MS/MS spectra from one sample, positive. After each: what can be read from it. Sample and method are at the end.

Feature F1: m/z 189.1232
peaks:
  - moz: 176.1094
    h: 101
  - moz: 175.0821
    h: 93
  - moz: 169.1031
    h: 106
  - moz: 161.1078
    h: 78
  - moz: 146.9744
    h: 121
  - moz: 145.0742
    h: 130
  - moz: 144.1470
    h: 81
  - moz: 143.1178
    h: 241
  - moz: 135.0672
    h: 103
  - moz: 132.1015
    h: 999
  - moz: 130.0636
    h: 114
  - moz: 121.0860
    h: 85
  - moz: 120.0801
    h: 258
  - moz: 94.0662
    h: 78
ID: C8H17N2O3+; most likely C8H16N2O3 as [M+H]+. No structure assigned. Likely class: Carboxylic acids and derivatives. Eluted at 37 s.
Peaks:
m/z 143.1178 C7H15N2O+ (loss of CH2O2)
m/z 135.0672 C8H9NO+•
m/z 132.1015 C6H14NO2+ (loss of C2H3NO)
Possible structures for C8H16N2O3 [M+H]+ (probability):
Gly-Leu, CC(C)CC(NC(=O)CN)C(=O)O, p=22%
H-Gly-NLE-OH, CCCCC(NC(=O)CN)C(=O)O, p=5%
something else, p=73%

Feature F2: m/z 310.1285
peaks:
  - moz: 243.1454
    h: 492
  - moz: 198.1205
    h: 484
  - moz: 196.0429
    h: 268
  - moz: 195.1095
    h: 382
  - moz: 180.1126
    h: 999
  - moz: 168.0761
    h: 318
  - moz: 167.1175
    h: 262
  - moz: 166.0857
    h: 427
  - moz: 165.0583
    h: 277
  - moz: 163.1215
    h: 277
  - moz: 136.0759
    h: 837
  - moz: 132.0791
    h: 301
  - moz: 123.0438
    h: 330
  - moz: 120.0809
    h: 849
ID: Ion formula C15H20NO6+; adduct and structure open. This scan alone may not settle the call. Eluted at 38 s.

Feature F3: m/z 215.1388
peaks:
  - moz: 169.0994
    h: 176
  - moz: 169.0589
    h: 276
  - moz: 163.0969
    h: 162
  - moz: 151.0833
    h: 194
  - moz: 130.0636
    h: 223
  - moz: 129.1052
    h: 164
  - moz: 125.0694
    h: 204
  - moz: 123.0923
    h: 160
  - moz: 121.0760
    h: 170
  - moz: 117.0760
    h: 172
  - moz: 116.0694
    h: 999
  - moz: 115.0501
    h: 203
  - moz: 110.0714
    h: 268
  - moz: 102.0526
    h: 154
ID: Ion formula probably C10H19N2O3+. This scan alone may not settle the call. Some main peaks are unassigned, so the spectrum may be mixed. Eluted at 39 s.

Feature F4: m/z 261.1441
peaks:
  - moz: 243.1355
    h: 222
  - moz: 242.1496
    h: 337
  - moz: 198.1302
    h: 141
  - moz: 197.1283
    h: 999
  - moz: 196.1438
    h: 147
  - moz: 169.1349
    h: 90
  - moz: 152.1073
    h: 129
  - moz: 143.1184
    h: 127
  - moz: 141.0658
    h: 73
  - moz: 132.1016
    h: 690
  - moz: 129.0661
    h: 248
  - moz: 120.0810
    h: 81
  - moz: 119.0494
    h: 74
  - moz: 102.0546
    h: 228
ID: C11H21N2O5+; most likely C11H20N2O5 as [M+H]+. No structure assigned. Likely class: Carboxylic acids and derivatives. Eluted at 40 s.
Peaks:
m/z 197.1283 C10H17N2O2+ (loss of CH2O2 + H2O)
m/z 152.1073 C9H14NO+ (loss of C2H7NO4)
m/z 143.1184 C7H15N2O+ (loss of C4H6O4)
m/z 141.0658 C6H9N2O2+ (loss of C5H12O3)
m/z 132.1016 C6H14NO2+ (loss of C5H7NO3)
m/z 129.0661 C5H9N2O2+ (loss of C6H12O3)
m/z 120.0810 C8H10N+ (loss of C3H11NO5)
m/z 119.0494 C8H7O+ (loss of C3H14N2O4)
m/z 102.0546 C4H8NO2+ (loss of C7H13NO3)

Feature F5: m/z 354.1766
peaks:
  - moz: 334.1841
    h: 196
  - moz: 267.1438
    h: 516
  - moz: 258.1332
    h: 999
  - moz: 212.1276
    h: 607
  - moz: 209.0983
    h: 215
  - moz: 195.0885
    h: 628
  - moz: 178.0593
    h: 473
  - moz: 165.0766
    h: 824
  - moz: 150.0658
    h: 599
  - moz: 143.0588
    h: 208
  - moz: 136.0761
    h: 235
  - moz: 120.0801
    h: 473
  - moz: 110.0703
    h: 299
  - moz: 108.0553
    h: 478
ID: Fragments with one fitting formula: 136.0761 C8H10NO+, 120.0801 C8H10N+, 110.0703 C5H8N3+. Commonly read as 136.0761 (tyrosine immonium), 120.0801 (phenylalanine immonium), 110.0703 (histidine immonium), though other structures fit. Formula candidates: C15H24N5O5+, score 0.10. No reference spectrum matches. Eluted at 44 s.

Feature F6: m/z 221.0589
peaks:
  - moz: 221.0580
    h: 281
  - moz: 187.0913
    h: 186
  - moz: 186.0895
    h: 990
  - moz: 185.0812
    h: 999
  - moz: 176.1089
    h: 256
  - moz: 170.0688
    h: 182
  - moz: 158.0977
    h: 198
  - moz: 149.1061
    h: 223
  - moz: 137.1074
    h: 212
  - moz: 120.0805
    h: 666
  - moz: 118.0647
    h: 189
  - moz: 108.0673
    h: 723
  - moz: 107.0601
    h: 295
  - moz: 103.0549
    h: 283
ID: Ion formula probably C10H10ClN4+. Eluted at 45 s.
Peaks:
m/z 221.0580 C10H10ClN4+ precursor
m/z 186.0895 C10H10N4+•
m/z 185.0812 C10H9N4+ (loss of HCl)
m/z 120.0805 C8H10N+ (loss of C2ClN3)
m/z 118.0647 C8H8N+ (loss of C2H2ClN3)
m/z 108.0673 C6H8N2+•
m/z 107.0601 C6H7N2+ (loss of C4H3ClN2)
m/z 103.0549 C8H7+ (loss of C2H3ClN4)
Possible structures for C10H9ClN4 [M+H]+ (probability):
4-N-(6-chloropyridazin-3-yl)benzene-1,4-diamine, Nc1ccc(Nc2ccc(Cl)nn2)cc1, p=11%
Nc1ccc(Nc2nccc(Cl)n2)cc1 (in silico), p=5%
something else, p=84%

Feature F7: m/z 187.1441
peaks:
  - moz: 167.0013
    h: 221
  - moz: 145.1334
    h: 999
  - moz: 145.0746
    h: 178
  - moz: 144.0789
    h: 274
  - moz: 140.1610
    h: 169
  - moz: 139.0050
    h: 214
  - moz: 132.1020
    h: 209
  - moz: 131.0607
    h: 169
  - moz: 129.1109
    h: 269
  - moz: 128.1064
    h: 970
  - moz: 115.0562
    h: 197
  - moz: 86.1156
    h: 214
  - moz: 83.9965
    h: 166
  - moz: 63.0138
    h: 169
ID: C9H19N2O2+; most likely C9H18N2O2 as [M+H]+. No structure assigned. Some main peaks are unassigned, so the spectrum may be mixed. Eluted at 48 s.

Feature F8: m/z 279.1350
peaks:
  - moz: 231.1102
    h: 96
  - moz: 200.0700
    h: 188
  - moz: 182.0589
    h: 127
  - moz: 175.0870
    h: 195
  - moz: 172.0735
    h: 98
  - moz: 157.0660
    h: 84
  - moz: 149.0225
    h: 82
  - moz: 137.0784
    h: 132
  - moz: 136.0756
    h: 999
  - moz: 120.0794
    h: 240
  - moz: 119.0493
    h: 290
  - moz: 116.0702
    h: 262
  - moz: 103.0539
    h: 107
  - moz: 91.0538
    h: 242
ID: C14H19N2O4+; most likely C14H18N2O4 as [M+H]+. No structure assigned. This scan alone may not settle the call. Eluted at 50 s.
Peaks:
m/z 200.0700 C12H10NO2+ (loss of C2H9NO2)
m/z 182.0589 C12H8NO+ (loss of C2H11NO3)
m/z 175.0870 C10H11N2O+ (loss of C4H8O3)
m/z 149.0225 C8H5O3+ (loss of C6H14N2O)
m/z 136.0756 C8H10NO+ (loss of C6H9NO3)
m/z 119.0493 C8H7O+ (loss of C6H12N2O3)
m/z 116.0702 C5H10NO2+ (loss of C9H9NO2)
m/z 103.0539 C8H7+ (loss of C6H12N2O4)
m/z 91.0538 C7H7+ (loss of C7H12N2O4)

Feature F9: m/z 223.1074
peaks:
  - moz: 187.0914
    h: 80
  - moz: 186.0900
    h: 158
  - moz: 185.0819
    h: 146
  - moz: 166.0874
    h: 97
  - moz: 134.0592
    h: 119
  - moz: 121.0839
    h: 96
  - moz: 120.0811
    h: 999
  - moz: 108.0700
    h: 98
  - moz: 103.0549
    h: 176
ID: Likely Glycyl-phenylalanine, NCC(=O)NC(Cc1ccccc1)C(=O)O or a close isomer (C11H14N2O3, [M+H]+). Eluted at 50 s.
Peaks:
m/z 134.0592 C8H8NO+ (loss of C3H7NO2)
m/z 120.0811 C8H10N+ (loss of C3H5NO3)
m/z 103.0549 C8H7+ (loss of C3H8N2O3)
Possible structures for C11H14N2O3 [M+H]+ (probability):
Glycyl-phenylalanine, NCC(=O)NC(Cc1ccccc1)C(=O)O, p=70%
something else, p=30%

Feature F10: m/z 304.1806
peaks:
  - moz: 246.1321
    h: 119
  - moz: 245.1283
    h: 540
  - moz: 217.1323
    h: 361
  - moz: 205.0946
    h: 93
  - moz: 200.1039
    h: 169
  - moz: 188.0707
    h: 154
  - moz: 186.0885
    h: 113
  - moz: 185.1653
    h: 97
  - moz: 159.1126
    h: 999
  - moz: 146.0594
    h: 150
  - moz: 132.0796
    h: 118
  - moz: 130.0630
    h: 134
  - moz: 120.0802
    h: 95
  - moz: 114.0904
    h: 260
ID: Fragments with one fitting formula: 120.0802 C8H10N+. No confident formula. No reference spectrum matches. Eluted at 52 s.

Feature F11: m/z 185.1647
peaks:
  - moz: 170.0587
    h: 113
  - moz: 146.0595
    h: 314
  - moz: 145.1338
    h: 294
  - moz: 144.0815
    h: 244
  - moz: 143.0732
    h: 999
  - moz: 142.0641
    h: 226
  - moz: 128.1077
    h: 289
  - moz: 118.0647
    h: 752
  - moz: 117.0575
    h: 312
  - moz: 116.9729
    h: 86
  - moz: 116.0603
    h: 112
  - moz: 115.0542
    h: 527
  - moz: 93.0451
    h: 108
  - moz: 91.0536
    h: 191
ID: Fragments with one fitting formula: 145.1338 C7H17N2O+, 128.1077 C7H14NO+. No confident formula. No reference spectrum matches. Eluted at 54 s.

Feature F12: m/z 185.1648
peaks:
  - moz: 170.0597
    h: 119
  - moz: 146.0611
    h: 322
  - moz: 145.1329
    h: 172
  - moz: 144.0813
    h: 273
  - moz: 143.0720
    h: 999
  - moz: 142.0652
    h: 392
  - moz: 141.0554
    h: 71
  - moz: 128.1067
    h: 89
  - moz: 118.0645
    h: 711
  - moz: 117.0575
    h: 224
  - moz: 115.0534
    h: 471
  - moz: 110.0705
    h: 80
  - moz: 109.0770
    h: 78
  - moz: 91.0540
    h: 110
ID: No confident formula. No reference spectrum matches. Eluted at 55 s.

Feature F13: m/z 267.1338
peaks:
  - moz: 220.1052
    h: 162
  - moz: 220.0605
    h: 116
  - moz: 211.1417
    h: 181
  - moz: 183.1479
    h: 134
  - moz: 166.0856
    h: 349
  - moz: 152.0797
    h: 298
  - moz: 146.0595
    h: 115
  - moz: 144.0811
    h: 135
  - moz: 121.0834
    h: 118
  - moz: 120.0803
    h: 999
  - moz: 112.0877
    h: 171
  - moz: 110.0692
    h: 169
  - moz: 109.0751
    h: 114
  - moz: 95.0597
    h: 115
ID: Ion formula probably C13H19N2O4+. Eluted at 55 s.
Peaks:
m/z 183.1479 C10H19N2O+ (loss of C3O3)
m/z 166.0856 C9H12NO2+ (loss of C4H7NO2)
m/z 146.0595 C9H8NO+ (loss of C4H11NO3)
m/z 144.0811 C10H10N+ (loss of C3H9NO4)
m/z 120.0803 C8H10N+ (loss of C5H9NO4)
m/z 109.0751 C6H9N2+ (loss of C7H10O4)
m/z 95.0597 C5H7N2+ (loss of C8H12O4)

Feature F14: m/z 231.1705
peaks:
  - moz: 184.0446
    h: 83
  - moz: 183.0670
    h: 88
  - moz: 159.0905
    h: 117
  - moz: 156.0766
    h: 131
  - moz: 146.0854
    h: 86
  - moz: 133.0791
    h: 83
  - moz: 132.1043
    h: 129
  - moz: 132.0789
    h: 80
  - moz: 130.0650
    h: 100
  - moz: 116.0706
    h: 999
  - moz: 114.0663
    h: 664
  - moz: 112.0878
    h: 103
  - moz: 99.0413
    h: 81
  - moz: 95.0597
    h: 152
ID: Ion formula probably C11H23N2O3+. Eluted at 56 s.
Peaks:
m/z 116.0706 C5H10NO2+ (loss of C6H13NO)
m/z 95.0597 C5H7N2+ (loss of C6H16O3)

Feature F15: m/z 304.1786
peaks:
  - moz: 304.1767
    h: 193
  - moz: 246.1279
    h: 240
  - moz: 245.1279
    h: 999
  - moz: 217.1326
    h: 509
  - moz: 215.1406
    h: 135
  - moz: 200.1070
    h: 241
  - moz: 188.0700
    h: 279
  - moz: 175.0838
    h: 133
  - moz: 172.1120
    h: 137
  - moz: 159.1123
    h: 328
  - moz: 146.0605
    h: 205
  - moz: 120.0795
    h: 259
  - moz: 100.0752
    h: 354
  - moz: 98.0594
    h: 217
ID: Fragments with one fitting formula: 172.1120 C12H14N+. No confident formula. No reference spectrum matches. Eluted at 56 s.

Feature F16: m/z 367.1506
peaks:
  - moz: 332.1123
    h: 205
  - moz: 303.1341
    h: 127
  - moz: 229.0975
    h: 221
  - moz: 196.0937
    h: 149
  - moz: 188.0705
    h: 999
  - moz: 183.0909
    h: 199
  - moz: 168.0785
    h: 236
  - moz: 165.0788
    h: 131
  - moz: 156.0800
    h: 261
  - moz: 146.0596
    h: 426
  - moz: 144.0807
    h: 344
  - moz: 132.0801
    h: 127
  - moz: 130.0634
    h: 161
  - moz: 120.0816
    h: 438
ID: Tentatively 1-beta-D-Glucopyranosyl-L-tryptophan, NC(Cc1cn(C2OC(CO)C(O)C(O)C2O)c2ccccc12)C(=O)O or a related isomer (C17H22N2O7, [M+H]+). Eluted at 58 s.
Peaks:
m/z 332.1123 C17H18NO6+ (loss of H2O + NH3)
m/z 303.1341 C16H19N2O4+ (loss of CH2O2 + H2O)
m/z 229.0975 C13H13N2O2+ (loss of C4H10O5)
m/z 188.0705 C11H10NO2+ (loss of C6H13NO5)
m/z 183.0909 C12H11N2+ (loss of C5H12O7)
m/z 168.0785 C9H12O3+•
m/z 165.0788 C9H11NO2+•
m/z 156.0800 C11H10N+
m/z 146.0596 C9H8NO+
m/z 144.0807 C10H10N+
m/z 132.0801 C9H10N+
Possible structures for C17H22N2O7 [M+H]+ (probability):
1-beta-D-Glucopyranosyl-L-tryptophan, NC(Cc1cn(C2OC(CO)C(O)C(O)C2O)c2ccccc12)C(=O)O, p=13%
something else, p=87%

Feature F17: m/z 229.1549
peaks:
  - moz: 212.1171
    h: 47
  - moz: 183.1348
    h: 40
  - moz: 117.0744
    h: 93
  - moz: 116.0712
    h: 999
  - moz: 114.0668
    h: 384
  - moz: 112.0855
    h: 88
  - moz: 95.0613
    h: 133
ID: C11H21N2O3+; most likely C11H20N2O3 as [M+H]+. No structure assigned. This scan alone may not settle the call. Eluted at 59 s.
Peaks:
m/z 116.0712 C5H10NO2+ (loss of C6H11NO)

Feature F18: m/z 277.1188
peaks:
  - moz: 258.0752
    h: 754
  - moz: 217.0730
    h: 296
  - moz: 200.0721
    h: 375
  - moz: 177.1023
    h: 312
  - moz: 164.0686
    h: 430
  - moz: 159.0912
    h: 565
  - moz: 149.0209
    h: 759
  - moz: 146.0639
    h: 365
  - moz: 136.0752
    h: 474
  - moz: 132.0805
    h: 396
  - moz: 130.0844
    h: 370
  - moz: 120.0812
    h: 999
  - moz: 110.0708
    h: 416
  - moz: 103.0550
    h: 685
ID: Ion formula probably C14H17N2O4+. Eluted at 59 s.

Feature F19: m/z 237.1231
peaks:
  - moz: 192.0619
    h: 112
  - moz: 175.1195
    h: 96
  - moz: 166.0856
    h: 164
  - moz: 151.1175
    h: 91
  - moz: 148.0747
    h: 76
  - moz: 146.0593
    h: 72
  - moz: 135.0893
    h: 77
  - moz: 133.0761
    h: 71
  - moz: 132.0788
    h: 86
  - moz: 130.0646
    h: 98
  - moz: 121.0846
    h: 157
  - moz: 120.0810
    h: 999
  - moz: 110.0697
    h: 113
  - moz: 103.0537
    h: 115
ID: C12H17N2O3+; most likely C12H16N2O3 as [M+H]+. No structure assigned. Eluted at 60 s.
Peaks:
m/z 166.0856 C9H12NO2+ (loss of C3H5NO)
m/z 148.0747 C9H10NO+ (loss of C3H7NO2)
m/z 146.0593 C9H8NO+ (loss of C3H9NO2)
m/z 133.0761 C8H9N2+ (loss of C4H8O3)
m/z 130.0646 C9H8N+ (loss of C3H9NO3)
m/z 120.0810 C8H10N+ (loss of C4H7NO3)
m/z 103.0537 C8H7+ (loss of C4H10N2O3)
Possible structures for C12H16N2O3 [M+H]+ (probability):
beta-Ala-Phe, NCCC(=O)NC(Cc1ccccc1)C(=O)O, p=19%
Ala-phe, CC(N)C(=O)NC(Cc1ccccc1)C(=O)O, p=3%
something else, p=78%

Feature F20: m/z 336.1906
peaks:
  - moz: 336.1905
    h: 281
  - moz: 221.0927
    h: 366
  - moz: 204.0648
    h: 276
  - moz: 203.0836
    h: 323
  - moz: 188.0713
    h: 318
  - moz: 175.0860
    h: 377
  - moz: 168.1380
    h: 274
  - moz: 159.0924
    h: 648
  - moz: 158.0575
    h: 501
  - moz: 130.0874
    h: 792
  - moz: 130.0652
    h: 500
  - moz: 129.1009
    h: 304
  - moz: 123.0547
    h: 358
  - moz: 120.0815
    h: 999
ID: Ion formula probably C18H22N7+. This spectrum alone may not be enough to confirm it. Eluted at 60 s.

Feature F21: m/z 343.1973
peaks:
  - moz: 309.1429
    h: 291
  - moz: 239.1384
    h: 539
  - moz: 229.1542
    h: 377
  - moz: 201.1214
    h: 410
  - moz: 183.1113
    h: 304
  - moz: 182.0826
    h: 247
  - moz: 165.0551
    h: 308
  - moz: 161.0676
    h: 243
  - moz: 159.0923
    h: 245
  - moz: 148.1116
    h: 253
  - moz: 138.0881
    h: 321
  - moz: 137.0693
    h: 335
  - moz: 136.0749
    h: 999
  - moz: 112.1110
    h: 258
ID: Fragments with one fitting formula: 148.1116 C10H14N+, 112.1110 C7H14N+. No confident formula. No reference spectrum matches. Eluted at 62 s.

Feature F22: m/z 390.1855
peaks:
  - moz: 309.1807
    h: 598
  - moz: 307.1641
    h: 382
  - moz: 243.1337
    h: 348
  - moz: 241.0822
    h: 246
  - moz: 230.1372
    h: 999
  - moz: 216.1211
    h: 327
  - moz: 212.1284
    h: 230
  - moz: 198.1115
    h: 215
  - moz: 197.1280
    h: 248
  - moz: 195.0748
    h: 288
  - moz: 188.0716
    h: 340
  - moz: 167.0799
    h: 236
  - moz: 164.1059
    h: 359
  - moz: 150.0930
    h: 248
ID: No confident formula. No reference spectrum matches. Eluted at 65 s.

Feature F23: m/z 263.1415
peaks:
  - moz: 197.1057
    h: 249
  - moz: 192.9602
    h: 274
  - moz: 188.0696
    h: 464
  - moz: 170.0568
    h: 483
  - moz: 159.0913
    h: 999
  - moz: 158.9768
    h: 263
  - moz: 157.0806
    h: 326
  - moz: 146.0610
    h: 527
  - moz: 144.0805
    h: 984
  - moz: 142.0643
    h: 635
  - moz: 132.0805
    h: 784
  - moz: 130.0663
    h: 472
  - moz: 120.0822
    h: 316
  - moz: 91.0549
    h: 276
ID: Fragments with one fitting formula: 91.0549 C7H7+. Commonly read as 91.0549 (benzyl or tropylium), though other structures fit. No confident formula. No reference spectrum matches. Eluted at 66 s.

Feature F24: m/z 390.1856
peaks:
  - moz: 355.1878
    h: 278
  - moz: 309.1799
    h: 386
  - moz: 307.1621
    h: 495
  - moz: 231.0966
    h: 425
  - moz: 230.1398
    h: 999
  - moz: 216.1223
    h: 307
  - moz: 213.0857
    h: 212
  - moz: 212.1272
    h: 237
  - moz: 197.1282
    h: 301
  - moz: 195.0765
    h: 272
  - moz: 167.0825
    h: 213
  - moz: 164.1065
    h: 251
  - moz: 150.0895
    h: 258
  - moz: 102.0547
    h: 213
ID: Fragments with one fitting formula: 102.0547 C4H8NO2+. No confident formula. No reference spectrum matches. Eluted at 67 s.

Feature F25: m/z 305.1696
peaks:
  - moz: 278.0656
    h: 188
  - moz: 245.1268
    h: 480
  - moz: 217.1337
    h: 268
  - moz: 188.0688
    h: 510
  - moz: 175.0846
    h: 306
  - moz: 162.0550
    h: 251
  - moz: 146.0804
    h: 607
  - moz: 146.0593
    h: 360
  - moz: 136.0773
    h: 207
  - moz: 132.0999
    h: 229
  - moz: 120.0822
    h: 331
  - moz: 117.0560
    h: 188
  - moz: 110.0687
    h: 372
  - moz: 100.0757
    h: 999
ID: Fragments with one fitting formula: 146.0804 C6H12NO3+, 100.0757 C5H10NO+. No confident formula. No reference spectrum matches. Eluted at 68 s.

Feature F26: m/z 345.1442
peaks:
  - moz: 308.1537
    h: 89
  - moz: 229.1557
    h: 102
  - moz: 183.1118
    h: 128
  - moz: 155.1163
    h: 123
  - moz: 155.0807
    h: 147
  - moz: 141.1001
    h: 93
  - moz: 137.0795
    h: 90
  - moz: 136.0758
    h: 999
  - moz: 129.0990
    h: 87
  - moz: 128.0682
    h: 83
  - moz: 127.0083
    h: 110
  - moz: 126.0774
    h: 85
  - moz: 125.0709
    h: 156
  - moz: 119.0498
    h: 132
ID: Tentatively Tyr-Tyr, NC(Cc1ccc(O)cc1)C(=O)NC(Cc1ccc(O)cc1)C(=O)O or a related isomer (C18H20N2O5, [M+H]+). Eluted at 69 s.
Peaks:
m/z 183.1118 C9H15N2O2+ (loss of C9H6O3)
m/z 155.0807 C7H11N2O2+ (loss of C11H10O3)
m/z 136.0758 C8H10NO+
m/z 125.0709 C6H9N2O+
m/z 119.0498 C8H7O+
Possible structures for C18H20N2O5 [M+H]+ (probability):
Tyr-Tyr, NC(Cc1ccc(O)cc1)C(=O)NC(Cc1ccc(O)cc1)C(=O)O, p=45%
NC(Cc1ccc(OC(=O)C(N)Cc2ccc(O)cc2)cc1)C(=O)O, p=4%
something else, p=51%

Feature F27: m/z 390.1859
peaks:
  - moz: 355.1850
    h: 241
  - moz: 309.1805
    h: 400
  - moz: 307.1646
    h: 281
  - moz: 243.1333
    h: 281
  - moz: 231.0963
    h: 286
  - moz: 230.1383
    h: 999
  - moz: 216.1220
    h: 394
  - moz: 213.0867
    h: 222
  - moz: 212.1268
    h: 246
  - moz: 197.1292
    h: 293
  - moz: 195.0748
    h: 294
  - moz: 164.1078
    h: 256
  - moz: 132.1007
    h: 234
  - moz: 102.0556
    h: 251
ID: Fragments with one fitting formula: 102.0556 C4H8NO2+. Formula candidates: C16H28N3O8+, score 0.10. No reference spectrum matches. Eluted at 70 s.

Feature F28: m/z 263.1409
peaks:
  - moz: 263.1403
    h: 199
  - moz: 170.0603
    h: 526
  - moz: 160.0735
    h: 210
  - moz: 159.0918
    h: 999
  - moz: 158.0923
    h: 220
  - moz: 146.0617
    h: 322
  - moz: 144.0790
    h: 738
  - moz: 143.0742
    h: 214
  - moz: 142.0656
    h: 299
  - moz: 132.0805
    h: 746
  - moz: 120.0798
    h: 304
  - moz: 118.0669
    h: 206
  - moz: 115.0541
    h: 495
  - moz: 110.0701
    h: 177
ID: Fragments with one fitting formula: 142.0656 C10H8N+, 115.0541 C9H7+. No confident formula. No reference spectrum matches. Eluted at 71 s.

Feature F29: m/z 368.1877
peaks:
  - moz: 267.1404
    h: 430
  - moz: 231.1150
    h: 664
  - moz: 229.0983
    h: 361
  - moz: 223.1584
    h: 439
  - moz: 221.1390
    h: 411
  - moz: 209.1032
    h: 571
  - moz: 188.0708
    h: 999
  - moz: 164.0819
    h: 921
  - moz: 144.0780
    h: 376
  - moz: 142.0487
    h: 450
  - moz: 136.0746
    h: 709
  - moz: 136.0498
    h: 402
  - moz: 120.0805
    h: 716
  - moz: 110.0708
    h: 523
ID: Fragments with one fitting formula: 120.0805 C8H10N+, 110.0708 C5H8N3+. Commonly read as 120.0805 (phenylalanine immonium), 110.0708 (histidine immonium), though other structures fit. No confident formula. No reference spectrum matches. Eluted at 71 s.

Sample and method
Listed for the study as a whole: Homo sapiens, Rattus norvegicus
MS platform: maXis
Preparation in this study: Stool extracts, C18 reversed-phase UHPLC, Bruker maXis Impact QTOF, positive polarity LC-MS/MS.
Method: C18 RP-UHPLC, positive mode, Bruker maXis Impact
Material: stool
Project: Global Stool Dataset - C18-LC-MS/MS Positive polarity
